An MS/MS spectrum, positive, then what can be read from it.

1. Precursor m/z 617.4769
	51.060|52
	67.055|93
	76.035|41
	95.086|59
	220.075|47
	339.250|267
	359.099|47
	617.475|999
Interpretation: No annotation. Eluted at 15.0 min.

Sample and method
Sample origin: Mus musculus domesticus
MS platform: Q Exactive
Material: serum
Dataset: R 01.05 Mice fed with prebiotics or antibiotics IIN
Tags: Mice serum, antibiotics, prebiotics
Accession: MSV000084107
